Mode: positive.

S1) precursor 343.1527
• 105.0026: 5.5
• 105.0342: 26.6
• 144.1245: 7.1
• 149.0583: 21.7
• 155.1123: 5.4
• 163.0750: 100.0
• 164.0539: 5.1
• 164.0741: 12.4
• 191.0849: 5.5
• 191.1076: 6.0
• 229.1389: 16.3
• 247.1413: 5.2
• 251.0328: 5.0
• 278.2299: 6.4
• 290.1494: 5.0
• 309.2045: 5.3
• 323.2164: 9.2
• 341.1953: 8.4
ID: Tentatively Di(propylene glycol) dibenzoate, CC(COCC(C)OC(=O)c1ccccc1)OC(=O)c1ccccc1 (C20H22O5, [M+H]+). (p = 0.54). Observed at 5.1 min.
Structure candidates for C20H22O5 [M+H]+, most likely first: Di(propylene glycol) dibenzoate, CC(COCC(C)OC(=O)c1ccccc1)OC(=O)c1ccccc1: 0.54 | 3-(3-benzoyloxypropoxy)propyl benzoate, O=C(OCCCOCCCOC(=O)c1ccccc1)c1ccccc1: 0.07 | 2-(2-benzoyloxypropoxy)propyl benzoate, CC(COC(=O)c1ccccc1)OCC(C)OC(=O)c1ccccc1: 0.06 | none of these: 0.33
Peak formulas, by exact mass: 105.0342 = C7H5O+ | 149.0583 = C9H9O2+ (loss of C11H14O3) | 163.0750 = C10H11O2+ (loss of C10H12O3) | 191.0849 = C15H11+ (loss of C5H12O5) | 191.1076 = C12H15O2+ (loss of C8H8O3)

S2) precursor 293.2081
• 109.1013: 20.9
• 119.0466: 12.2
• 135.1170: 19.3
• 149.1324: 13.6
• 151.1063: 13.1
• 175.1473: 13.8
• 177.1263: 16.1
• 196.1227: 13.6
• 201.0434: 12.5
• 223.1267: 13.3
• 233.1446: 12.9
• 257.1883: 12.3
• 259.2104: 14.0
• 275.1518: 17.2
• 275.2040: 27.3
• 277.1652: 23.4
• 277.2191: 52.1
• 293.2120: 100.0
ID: Best ion formula, uncertain: C18H29O3+. A better scan would help confirm this. Observed at 5.0 min.

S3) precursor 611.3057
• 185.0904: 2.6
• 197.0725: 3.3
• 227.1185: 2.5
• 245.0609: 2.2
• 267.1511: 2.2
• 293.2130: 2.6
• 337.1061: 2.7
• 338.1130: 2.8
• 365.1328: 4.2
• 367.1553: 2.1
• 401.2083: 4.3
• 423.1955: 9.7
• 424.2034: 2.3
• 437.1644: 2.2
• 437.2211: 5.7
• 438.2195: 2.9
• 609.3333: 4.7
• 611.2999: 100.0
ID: Composition C29H48NaO12+; not identified further. This ion alone may not settle the call. Observed at 5.0 min.

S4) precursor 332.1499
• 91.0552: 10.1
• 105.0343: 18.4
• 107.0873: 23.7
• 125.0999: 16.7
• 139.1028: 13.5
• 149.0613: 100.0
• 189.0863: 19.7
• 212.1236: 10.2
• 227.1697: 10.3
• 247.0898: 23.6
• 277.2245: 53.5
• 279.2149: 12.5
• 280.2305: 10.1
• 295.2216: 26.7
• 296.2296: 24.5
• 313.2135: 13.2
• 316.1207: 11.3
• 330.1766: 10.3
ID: Best ion formula, uncertain: C18H22NO5+. A better scan would help confirm this. Observed at 5.3 min.

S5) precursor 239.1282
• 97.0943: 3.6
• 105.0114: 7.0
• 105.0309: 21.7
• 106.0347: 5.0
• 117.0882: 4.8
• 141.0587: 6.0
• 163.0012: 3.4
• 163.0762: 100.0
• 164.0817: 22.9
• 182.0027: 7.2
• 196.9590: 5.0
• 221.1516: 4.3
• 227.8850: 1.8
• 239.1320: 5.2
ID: Likely formula C13H18O4 ([M+H]+, ion C13H19O4+). Class: Benzene and substituted derivatives. A better scan would help confirm this. (p = 0.93). Observed at 5.2 min.
Structure candidates for C13H18O4 [M+H]+, most likely first: 1-(2-hydroxypropoxy)propan-2-yl benzoate, CC(O)COCC(C)OC(=O)c1ccccc1: 0.17 | 1-(1-hydroxypropan-2-yloxy)propan-2-yl benzoate, CC(CO)OCC(C)OC(=O)c1ccccc1: 0.08 | 2-(2-hydroxypropoxy)propyl benzoate, CC(O)COC(C)COC(=O)c1ccccc1: 0.08 | 3-(3-hydroxypropoxy)propyl benzoate, O=C(OCCCOCCCO)c1ccccc1: 0.05 | 2-(1-hydroxypropan-2-yloxy)propyl benzoate, CC(CO)OC(C)COC(=O)c1ccccc1: 0.04 | none of these: 0.58
Peak formulas, by exact mass: 163.0762 = C10H11O2+ (loss of C3H8O2)

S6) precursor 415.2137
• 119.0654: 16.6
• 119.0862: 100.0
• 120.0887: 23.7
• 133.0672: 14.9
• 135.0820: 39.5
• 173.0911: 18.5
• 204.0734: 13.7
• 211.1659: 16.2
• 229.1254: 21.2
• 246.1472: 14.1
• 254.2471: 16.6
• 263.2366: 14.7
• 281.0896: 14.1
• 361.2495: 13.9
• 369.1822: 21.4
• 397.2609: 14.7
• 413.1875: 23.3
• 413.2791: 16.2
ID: Best ion formula, uncertain: C24H31O6+. A better scan would help confirm this. Some main peaks are unassigned, so the spectrum may be mixed. Observed at 5.2 min.

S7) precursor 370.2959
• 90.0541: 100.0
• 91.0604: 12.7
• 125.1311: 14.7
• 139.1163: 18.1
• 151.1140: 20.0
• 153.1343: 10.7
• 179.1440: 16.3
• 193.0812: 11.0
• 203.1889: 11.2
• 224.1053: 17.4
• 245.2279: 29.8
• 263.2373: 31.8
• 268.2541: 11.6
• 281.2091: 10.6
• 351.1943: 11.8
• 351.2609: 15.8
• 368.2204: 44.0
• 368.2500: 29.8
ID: Best ion formula, uncertain: C21H40NO4+. (p = 0.56). Observed at 5.2 min.
Peak formulas, by exact mass: 90.0541 = C3H8NO2+ | 125.1311 = C9H17+ | 179.1440 = C12H19O+ (loss of C9H21NO3) | 245.2279 = C18H29+ (loss of C3H11NO4) | 263.2373 = C18H31O+ (loss of C3H9NO3) | 281.2091 = C17H29O3+ (loss of C4H11NO)

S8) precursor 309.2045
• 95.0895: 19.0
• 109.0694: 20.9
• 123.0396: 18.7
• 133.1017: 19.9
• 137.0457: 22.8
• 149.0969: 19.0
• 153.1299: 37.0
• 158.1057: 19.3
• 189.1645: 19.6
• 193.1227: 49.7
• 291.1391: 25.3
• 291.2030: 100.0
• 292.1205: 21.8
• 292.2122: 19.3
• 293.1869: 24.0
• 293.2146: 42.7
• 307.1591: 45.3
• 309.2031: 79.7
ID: Best ion formula, uncertain: C18H29O4+. A better scan would help confirm this. Some main peaks are unassigned, so the spectrum may be mixed. Observed at 5.2 min.

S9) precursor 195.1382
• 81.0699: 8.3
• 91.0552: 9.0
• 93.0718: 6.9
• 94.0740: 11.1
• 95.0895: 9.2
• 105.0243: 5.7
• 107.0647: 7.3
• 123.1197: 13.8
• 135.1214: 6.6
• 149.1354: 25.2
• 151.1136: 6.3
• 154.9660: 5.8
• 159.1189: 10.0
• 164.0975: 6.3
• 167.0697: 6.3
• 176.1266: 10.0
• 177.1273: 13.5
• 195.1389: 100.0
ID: Best ion formula, uncertain: C12H19O2+. Observed at 5.3 min.

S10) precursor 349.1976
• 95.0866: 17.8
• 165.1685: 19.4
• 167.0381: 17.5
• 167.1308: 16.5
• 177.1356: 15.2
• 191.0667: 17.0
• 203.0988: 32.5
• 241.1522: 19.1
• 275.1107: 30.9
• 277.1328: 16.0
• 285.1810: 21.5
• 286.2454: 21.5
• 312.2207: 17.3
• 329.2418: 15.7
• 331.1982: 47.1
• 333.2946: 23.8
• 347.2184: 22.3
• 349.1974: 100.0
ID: Best ion formula, uncertain: C20H29O5+. A better scan would help confirm this. Some main peaks are unassigned, so the spectrum may be mixed. Observed at 5.1 min.

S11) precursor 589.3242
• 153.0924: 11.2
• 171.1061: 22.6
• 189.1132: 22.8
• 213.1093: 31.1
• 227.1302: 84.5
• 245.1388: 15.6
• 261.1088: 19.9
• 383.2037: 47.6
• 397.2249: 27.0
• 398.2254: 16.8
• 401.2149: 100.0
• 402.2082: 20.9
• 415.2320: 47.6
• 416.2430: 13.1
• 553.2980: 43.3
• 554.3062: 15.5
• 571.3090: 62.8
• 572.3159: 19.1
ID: Best ion formula, uncertain: C29H49O12+. Observed at 5.0 min.
Peak formulas, by exact mass: 153.0924 = C9H13O2+ | 189.1132 = C9H17O4+ | 227.1302 = C12H19O4+ | 245.1388 = C12H21O5+ | 383.2037 = C20H31O7+ | 397.2249 = C21H33O7+ (loss of C8H16O5) | 401.2149 = C20H33O8+ (loss of C9H16O4) | 415.2320 = C21H35O8+ (loss of C8H14O4) | 553.2980 = C29H45O10+ (loss of 2 H2O) | 571.3090 = C29H47O11+ (loss of H2O)

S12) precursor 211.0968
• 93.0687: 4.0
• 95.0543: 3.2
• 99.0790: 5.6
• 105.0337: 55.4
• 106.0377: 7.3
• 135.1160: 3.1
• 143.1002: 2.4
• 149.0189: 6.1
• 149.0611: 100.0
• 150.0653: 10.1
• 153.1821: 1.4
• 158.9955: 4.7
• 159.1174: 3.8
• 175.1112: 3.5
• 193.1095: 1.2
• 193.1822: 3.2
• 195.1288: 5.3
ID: [M+H]+ of C11H14O4, probably 2-(2-Hydroxyethoxy)ethyl benzoate, O=C(OCCOCCO)c1ccccc1. Class: Benzene and substituted derivatives. A better scan would help confirm this. (p = 0.77). Observed at 5.3 min.
Structure candidates for C11H14O4 [M+H]+, most likely first: 2-(2-Hydroxyethoxy)ethyl benzoate, O=C(OCCOCCO)c1ccccc1: 0.77 | none of these: 0.23
Peak formulas, by exact mass: 99.0790 = C6H11O+ (loss of C5H4O3) | 105.0337 = C7H5O+ benzoyl | 149.0611 = C9H9O2+ (loss of C2H6O2)

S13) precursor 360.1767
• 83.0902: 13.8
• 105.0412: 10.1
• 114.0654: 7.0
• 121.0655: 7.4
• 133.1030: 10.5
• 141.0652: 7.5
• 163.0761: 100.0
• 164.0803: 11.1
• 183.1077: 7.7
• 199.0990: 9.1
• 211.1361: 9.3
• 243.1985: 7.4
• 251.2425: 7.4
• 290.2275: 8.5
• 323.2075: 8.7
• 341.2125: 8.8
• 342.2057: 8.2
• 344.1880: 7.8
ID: Best ion formula, uncertain: C20H26NO5+. A better scan would help confirm this. (p = 0.88). Observed at 5.0 min.
Structure candidates for C20H22O5 [M+NH4]+, most likely first: Di(propylene glycol) dibenzoate, CC(COCC(C)OC(=O)c1ccccc1)OC(=O)c1ccccc1: 0.30 | 3-(2-benzoyloxypropoxy)propyl benzoate, CC(COCCCOC(=O)c1ccccc1)OC(=O)c1ccccc1: 0.04 | none of these: 0.66
Peak formulas, by exact mass: 121.0655 = C8H9O+ | 133.1030 = C10H13+ | 163.0761 = C10H11O2+ (loss of C10H15NO3)

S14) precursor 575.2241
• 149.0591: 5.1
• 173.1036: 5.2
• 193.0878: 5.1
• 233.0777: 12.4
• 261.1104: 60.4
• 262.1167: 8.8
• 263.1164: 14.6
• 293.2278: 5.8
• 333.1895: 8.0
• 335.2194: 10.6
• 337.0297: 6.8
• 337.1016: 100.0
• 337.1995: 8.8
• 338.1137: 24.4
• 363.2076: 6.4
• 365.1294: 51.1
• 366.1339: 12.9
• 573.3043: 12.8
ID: Likely formula C31H36O9 ([M+Na]+, ion C31H36NaO9+). (p = 0.75). Observed at 5.0 min.
Peak formulas, by exact mass: 193.0878 = C11H13O3+ | 233.0777 = C11H14NaO4+ | 293.2278 = C22H29+ | 337.0297 = C16H10NaO7+ | 337.1016 = C18H18NaO5+

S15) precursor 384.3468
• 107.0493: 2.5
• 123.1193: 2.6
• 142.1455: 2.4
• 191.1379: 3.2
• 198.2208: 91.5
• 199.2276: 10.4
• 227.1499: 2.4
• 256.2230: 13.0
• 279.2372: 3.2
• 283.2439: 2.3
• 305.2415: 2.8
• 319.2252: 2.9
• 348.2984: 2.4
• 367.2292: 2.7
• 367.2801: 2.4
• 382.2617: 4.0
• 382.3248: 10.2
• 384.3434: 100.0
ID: Best ion formula, uncertain: C23H46NO3+. (p = 0.81). Observed at 5.1 min.
Peak formulas, by exact mass: 198.2208 = C13H28N+ (loss of C10H18O3) | 384.3434 = C23H46NO3+ precursor

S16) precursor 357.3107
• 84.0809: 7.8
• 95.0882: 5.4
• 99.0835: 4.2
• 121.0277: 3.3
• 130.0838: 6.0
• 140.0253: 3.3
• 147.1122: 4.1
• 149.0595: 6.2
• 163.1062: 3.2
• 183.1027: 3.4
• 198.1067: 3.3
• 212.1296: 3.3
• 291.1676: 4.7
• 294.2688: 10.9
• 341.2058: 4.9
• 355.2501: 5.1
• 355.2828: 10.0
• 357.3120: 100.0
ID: Small ions: 163.1062 C6H15N2O3+, 84.0809 C5H10N+. Possible markers: 84.0809 (lysine or pipecolate immonium). Observed at 5.2 min.

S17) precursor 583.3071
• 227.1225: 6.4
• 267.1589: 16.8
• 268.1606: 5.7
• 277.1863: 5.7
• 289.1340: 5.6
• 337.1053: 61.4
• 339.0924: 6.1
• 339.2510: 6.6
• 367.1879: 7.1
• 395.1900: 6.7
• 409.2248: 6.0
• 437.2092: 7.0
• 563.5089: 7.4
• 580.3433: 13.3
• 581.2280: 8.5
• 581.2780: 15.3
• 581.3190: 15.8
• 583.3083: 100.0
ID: Composition C28H48NaO11+; not identified further. This ion alone may not settle the call. Observed at 5.0 min.

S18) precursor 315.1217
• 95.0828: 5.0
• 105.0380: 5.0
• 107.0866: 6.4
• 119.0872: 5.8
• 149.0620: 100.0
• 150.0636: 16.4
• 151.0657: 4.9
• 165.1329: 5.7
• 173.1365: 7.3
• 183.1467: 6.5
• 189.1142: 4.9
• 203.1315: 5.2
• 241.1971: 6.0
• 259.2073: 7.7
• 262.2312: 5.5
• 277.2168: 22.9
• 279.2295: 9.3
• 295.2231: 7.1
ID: Best ion formula, uncertain: C18H19O5+. A better scan would help confirm this. Some main peaks are unassigned, so the spectrum may be mixed. Observed at 5.2 min.

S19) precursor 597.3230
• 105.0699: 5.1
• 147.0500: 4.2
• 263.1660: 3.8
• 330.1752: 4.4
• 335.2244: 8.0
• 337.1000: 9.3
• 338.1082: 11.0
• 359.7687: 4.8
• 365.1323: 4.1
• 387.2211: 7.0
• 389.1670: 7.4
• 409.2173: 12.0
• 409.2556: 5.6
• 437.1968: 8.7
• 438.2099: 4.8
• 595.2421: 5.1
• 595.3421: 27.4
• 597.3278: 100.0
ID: Best ion formula, uncertain: C29H50NaO11+. This ion alone may not settle the call. Observed at 5.2 min.

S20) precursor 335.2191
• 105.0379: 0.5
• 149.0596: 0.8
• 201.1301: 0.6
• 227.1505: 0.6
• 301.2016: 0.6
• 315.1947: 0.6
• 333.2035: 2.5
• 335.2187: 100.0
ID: Best ion formula, uncertain: C18H32NaO4+. This ion alone may not settle the call. Observed at 5.2 min.

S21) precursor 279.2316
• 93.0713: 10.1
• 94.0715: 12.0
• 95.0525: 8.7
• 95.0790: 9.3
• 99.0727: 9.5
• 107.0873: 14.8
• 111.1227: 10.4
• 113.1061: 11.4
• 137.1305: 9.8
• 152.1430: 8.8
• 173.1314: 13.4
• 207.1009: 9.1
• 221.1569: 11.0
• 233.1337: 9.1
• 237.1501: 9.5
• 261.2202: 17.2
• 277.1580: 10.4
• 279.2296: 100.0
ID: Best ion formula, uncertain: C18H31O2+. Observed at 5.2 min.

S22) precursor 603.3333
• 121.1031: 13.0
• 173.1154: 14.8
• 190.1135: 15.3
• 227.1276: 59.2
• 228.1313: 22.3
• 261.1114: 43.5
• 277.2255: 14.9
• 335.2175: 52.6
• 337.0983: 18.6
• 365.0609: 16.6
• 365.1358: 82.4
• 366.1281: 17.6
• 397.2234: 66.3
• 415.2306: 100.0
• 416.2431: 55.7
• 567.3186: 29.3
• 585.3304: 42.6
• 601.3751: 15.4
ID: Best ion formula, uncertain: C30H51O12+. Observed at 5.3 min.
Peak formulas, by exact mass: 227.1276 = C12H19O4+ | 261.1114 = C15H17O4+ | 397.2234 = C21H33O7+ | 415.2306 = C21H35O8+ (loss of C9H16O4) | 567.3186 = C30H47O10+ (loss of 2 H2O) | 585.3304 = C30H49O11+ (loss of H2O)

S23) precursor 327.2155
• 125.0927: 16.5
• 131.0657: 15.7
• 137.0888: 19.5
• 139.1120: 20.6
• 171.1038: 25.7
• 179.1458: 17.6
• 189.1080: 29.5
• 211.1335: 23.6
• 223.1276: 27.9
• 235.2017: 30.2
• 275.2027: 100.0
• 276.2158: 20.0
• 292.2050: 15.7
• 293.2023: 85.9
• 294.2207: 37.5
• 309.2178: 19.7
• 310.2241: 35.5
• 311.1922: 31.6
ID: Best ion formula, uncertain: C18H31O5+. A better scan would help confirm this. Some main peaks are unassigned, so the spectrum may be mixed. Observed at 5.1 min.

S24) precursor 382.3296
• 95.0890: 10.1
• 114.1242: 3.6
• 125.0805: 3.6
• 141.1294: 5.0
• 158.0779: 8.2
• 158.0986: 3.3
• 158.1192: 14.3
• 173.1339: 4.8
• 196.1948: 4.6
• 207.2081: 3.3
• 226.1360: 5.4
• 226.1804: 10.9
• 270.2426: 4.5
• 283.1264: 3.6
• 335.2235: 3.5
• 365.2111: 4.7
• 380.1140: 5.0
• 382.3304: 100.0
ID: Best ion formula, uncertain: C23H44NO3+. Observed at 5.0 min.

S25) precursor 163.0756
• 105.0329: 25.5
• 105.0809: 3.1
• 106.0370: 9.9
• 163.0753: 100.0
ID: Likely formula C10H10O2 ([M+H]+, ion C10H11O2+). (p = 0.84). Observed at 5.3 min.
Structure candidates for C10H10O2 [M+H]+, most likely first: Benzoylacetone, CC(=O)CC(=O)c1ccccc1: 0.30 | Allyl benzoate, C=CCOC(=O)c1ccccc1: 0.12 | 1-(7-methoxycyclohepta-1,3,4,6-tetraen-1-yl)ethanone, COC1=CC=C=CC=C1C(C)=O: 0.06 | none of these: 0.52
Peak formulas, by exact mass: 105.0329 = C7H5O+ (loss of C3H6O) | 163.0753 = C10H11O2+ precursor

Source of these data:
Organism or sample type: Homo sapiens
Mass spectrometer: maXis
Extract: 80% methanol
Material: skin swab
Treatment: decomposition of donor body outdoors
Clinical group: deceased
Method: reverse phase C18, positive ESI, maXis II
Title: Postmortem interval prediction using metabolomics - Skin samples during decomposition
